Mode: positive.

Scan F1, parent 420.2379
(96.093 0.03); (109.103 0.07); (167.995 1.00) "C7H6NS2+"; (168.031 0.03); (168.998 0.12); (169.991 0.10)
(336.326 0.02); (420.238 0.14) "precursor"
Which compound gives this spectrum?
Ion formula probably C24H38NOS2+. tR 553 s.
Structure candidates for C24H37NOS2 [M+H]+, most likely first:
  CCCCCCCCCCCCCCCCC(=O)Sc1nc2ccccc2s1 (in silico): 0.20
  other: 0.80

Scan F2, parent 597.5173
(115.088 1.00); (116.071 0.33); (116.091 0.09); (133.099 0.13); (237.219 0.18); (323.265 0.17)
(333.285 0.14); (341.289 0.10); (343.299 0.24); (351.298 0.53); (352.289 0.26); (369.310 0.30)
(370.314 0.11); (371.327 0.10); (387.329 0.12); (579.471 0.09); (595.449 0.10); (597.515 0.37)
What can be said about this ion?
Small ions: 116.071 C5H10NO2+, 115.088 C5H11N2O+. No formula scored well. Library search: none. tR 559 s.

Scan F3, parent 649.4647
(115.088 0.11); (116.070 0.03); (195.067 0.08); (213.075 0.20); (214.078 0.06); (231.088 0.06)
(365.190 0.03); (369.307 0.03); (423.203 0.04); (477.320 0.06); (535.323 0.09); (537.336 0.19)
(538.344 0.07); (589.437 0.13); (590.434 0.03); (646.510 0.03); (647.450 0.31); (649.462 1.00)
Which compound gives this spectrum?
Small ions: 116.070 C5H10NO2+, 115.088 C5H11N2O+. No formula scored well. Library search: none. tR 563 s.

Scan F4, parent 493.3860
(115.074 0.02); (169.993 0.02); (201.158 0.02); (227.220 0.03); (235.151 0.02); (251.138 0.02)
(253.231 0.02); (269.137 0.18); (270.090 0.02); (289.789 0.02); (327.215 0.02); (381.264 0.62) "C20H38NaO5+"
(382.216 0.02); (382.264 0.23); (460.390 0.03); (490.456 0.08); (491.459 0.03); (493.386 1.00) "precursor"
What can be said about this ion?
Likely formula C28H54O5 ([M+Na]+, ion C28H54NaO5+). This scan alone may not settle the call. tR 573 s.
Structure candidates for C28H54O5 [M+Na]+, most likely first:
  2-ethylhexyl 6-[6-(2-ethylhexoxy)-6-oxohexoxy]hexanoate, CCCCC(CC)COC(=O)CCCCCOCCCCCC(=O)OCC(CC)CCCC: 0.17
  other: 0.83

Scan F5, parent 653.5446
(115.087 1.00) "C5H11N2O+"; (116.073 0.13); (129.104 0.08); (130.084 0.07); (141.064 0.11); (311.269 0.16) "C18H35N2O2+"
(321.259 0.10) "C24H33+"; (322.234 0.09); (339.265 0.12) "C19H35N2O3+"; (340.250 0.12) "C19H34NO4+"; (357.278 0.24); (358.271 0.11)
(375.287 0.22) "C19H39N2O5+"; (385.307 0.08) "C21H41N2O4+"; (389.297 0.08); (399.325 0.07); (417.331 0.09) "C22H45N2O5+"; (653.547 0.68) "precursor"
Identity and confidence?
Ion formula probably C38H73N2O6+. tR 567 s.

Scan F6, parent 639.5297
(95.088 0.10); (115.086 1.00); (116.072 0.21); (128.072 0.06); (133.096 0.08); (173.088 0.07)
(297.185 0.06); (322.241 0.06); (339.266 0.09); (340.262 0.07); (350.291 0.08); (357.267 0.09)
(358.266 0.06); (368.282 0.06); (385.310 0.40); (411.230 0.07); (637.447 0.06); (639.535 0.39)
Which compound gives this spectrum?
Small ions: 133.096 C5H13N2O2+, 128.072 C6H10NO2+, 115.086 C5H11N2O+. No formula scored well. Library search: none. tR 551 s.

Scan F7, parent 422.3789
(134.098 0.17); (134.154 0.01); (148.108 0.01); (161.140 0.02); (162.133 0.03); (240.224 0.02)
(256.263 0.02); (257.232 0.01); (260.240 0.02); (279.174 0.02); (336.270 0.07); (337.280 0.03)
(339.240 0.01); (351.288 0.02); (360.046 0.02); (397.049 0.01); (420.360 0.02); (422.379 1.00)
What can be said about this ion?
Ion formula probably C30H48N+. tR 572 s.

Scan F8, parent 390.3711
(105.074 0.07); (116.090 0.10); (149.028 0.12); (163.148 0.06) "C12H19+"; (185.132 0.11) "C14H17+"; (188.001 0.08)
(214.217 0.08) "C13H28NO+"; (254.248 0.07) "C16H32NO+"; (256.270 0.12); (307.764 0.04); (310.679 0.04); (312.327 1.00) "C20H42NO+ loss of C6H6"
(313.329 0.11); (361.269 0.06); (388.291 0.11); (388.356 0.10); (388.385 0.06); (390.367 0.16)
Annotation?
Ion formula probably C26H48NO+. tR 558 s.

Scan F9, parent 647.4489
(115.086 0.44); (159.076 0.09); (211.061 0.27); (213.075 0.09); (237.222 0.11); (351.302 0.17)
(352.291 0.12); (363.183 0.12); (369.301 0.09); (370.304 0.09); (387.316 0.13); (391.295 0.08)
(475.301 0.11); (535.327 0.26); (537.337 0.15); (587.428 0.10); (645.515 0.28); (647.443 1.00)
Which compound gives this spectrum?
Neutral losses: C2H4O2 to 587.428. Small ions: 115.086 C5H11N2O+. No formula scored well. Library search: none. tR 567 s.

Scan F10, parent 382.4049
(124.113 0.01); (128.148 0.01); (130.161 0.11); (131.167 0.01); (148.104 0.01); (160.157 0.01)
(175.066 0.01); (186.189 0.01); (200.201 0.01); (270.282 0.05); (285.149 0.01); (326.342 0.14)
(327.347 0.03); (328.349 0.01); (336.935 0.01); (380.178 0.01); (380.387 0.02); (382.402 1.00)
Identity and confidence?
Ion formula probably C25H52NO+. This scan alone may not settle the call. tR 573 s.

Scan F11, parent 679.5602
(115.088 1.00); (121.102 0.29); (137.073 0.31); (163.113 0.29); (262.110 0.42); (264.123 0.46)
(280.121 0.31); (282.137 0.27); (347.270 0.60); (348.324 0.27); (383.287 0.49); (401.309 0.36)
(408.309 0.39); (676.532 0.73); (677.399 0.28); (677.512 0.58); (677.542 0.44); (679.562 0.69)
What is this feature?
Small ions: 121.102 C9H13+. No formula scored well. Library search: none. tR 572 s.

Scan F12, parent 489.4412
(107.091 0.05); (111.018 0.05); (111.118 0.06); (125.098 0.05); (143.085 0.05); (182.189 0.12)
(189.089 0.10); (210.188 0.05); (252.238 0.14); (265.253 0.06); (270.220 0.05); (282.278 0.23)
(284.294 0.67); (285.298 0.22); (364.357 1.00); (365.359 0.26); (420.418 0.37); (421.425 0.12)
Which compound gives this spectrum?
Formula candidates: C31H57N2O2+ (score 0.55, explains 63%). The first would be C31H56N2O2 as [M+H]+. Under C31H57N2O2+: main product ions: 420.418 C28H54NO+, 364.357 C24H46NO+, 284.294 C18H38NO+, 282.278 C18H36NO+, 265.253 C18H33O+, 182.189 C12H24N+, 143.085 C11H11+, 111.118 C8H15+, 111.018 C4H3N2O2+. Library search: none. tR 554 s.

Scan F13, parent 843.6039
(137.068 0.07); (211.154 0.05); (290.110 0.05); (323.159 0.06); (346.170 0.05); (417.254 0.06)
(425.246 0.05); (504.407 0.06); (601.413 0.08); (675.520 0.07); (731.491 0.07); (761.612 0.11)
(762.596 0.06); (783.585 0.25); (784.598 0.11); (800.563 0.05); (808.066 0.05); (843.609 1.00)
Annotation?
Neutral losses: C2H4O2 to 783.585. No formula scored well. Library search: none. tR 577 s.

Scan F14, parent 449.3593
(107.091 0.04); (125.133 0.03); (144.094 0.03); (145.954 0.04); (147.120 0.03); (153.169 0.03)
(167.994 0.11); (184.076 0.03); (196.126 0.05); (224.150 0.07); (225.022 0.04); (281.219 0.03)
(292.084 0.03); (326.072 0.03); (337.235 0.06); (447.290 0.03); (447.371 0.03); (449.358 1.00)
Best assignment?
Ion formula probably C26H50NaO4+. Another ion of the same compound would help confirm this. tR 551 s.

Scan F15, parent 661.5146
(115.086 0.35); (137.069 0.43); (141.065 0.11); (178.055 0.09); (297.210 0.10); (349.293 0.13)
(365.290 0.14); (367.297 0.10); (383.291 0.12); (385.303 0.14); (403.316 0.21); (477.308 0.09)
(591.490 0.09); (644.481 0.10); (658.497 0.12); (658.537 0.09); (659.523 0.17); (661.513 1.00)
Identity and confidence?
Small ions: 115.086 C5H11N2O+. No formula scored well. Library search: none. tR 568 s.

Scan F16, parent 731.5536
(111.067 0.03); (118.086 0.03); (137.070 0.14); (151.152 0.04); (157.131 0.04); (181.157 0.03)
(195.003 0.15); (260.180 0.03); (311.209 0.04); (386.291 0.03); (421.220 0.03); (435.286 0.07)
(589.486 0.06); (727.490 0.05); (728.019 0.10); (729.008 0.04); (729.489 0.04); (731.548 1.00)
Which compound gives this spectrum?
Small ions: 118.086 C5H12NO2+. No formula scored well. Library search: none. tR 581 s.

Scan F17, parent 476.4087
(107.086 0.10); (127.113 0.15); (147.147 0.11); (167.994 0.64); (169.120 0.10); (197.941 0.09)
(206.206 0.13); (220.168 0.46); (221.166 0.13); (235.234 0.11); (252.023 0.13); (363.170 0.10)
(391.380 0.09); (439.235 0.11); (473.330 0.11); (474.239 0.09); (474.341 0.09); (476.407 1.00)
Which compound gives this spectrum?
Ion formula probably C30H54NO3+. tR 549 s.

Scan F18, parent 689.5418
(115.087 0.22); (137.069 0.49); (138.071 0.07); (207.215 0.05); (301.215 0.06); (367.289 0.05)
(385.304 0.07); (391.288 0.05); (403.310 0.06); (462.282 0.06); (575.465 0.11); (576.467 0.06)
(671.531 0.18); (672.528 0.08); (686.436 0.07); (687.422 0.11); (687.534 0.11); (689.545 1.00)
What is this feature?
Neutral losses: H2O to 671.531. Small ions: 115.087 C5H11N2O+. No formula scored well. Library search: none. tR 578 s.

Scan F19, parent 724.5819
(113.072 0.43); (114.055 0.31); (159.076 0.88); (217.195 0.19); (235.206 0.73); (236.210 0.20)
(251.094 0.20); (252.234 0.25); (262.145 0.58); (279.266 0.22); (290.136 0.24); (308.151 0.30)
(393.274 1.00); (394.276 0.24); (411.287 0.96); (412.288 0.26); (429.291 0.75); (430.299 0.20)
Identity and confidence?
Small ions: 114.055 C5H8NO2+, 113.072 C5H9N2O+. No formula scored well. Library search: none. tR 569 s.

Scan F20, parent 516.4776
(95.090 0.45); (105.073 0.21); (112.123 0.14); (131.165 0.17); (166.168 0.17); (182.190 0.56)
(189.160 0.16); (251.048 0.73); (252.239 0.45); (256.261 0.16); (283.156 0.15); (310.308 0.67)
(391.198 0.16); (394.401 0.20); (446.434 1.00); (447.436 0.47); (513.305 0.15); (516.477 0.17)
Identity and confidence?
Ion formula probably C34H62NO2+. Some main peaks are unassigned, so the spectrum may be mixed. tR 558 s.

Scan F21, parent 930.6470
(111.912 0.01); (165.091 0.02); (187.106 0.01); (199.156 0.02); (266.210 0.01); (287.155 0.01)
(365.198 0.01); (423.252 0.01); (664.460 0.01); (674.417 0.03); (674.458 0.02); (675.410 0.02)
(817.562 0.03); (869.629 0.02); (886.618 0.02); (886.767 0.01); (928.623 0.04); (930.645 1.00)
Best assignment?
No formula scored well. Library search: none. tR 582 s.

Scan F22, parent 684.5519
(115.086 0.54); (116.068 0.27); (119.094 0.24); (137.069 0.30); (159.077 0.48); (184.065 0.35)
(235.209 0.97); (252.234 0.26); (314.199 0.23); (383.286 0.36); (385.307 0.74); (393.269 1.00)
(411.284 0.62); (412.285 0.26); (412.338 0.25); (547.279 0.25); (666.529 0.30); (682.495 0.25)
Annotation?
Small ions: 115.086 C5H11N2O+. No formula scored well. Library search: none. tR 548 s.

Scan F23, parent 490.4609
(100.077 0.11) "C5H10NO+"; (111.118 0.10) "C8H15+"; (114.092 0.10) "C6H12NO+"; (124.087 0.10); (125.120 0.13); (135.118 0.12) "C10H15+"
(181.182 0.10); (207.174 0.08) "C14H23O+"; (252.234 0.20) "C16H30NO+"; (282.311 0.09); (284.294 1.00) "C18H38NO+"; (285.300 0.11)
(286.310 0.09) "C18H40NO+"; (364.356 0.35) "C24H46NO+"; (368.397 0.12); (377.329 0.15) "C24H43NO2+•"; (420.418 0.62) "C28H54NO+ loss of C4H6O"; (421.430 0.30)
Which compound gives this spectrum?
Ion formula probably C32H60NO2+. tR 556 s.

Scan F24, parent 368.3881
(102.090 0.02) "C5H12NO+"; (111.078 0.02); (130.159 0.10) "C8H20N+"; (139.110 0.02); (147.112 0.02); (200.203 0.02)
(256.236 0.02); (256.262 0.03); (257.266 0.02); (284.293 0.35) "C18H38NO+ loss of C6H12"; (285.262 0.02); (285.298 0.09)
(293.195 0.02); (298.313 0.01) "C19H40NO+ loss of C5H10"; (312.325 0.20) "C20H42NO+ loss of C4H8"; (313.337 0.02); (366.370 0.08); (368.388 1.00) "precursor"
Best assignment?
Ion formula probably C24H50NO+. This scan alone may not settle the call. tR 562 s.
Structure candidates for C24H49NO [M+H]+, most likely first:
  N-hexyloctadecanamide, CCCCCCCCCCCCCCCCCC(=O)NCCCCCC: 0.11
  N-butylicosanamide, CCCCCCCCCCCCCCCCCCCC(=O)NCCCC: 0.03
  other: 0.86

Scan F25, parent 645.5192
(115.087 1.00) "C5H11N2O+"; (116.073 0.20); (116.089 0.17); (237.220 0.09) "C16H29O+"; (333.292 0.14) "C21H37N2O+"; (350.273 0.09)
(351.301 0.30) "C21H39N2O2+"; (352.292 0.12); (367.292 0.08); (369.311 0.14) "C21H41N2O3+"; (370.290 0.07); (385.307 0.11) "C21H41N2O4+"
(386.307 0.19) "C25H40NO2+"; (387.321 0.09) "C21H43N2O4+"; (403.321 0.08) "C26H43O3+"; (624.524 0.08); (642.543 0.24); (643.506 0.11)
Best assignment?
Ion formula probably C39H69N2O5+. tR 571 s.
Structure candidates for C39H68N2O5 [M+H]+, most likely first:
  CCC=CCC=CCC=CCC=CCCCCC(=O)OC(CCCCCCCC)CCCCCCC(=O)NC(CCCN)C(=O)O: 0.20
  CCC=CCC=CCC=CCC=CCCCCCCC(=O)OC(CCCCCC)CCCCCCC(=O)NC(CCCN)C(=O)O: 0.08
  other: 0.72

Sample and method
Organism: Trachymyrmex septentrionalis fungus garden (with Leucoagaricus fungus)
Mass spectrometer: maXis
Study design: Fungus gardens of the ant Trachymyrmex septentrionalis were collected from colonies at several sites and extracted with dichloromethane-methanol. The study is a survey of fungus garden chemistry by LC-MS/MS, with solvent blanks and standard mixes as controls.
Sample: health: healthy; extract: dichloromethane-methanol 2:1; material: fungus garden; latitude and longitude as deposited: 34.58 N, 78.45 W; method: UPLC C18 reversed phase, maXis Q-TOF, ESI positive; setting: North Carolina (colony collection site)
Title: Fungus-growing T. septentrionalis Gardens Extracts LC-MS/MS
Keywords: Trachymyrmex septentrionalis
MassIVE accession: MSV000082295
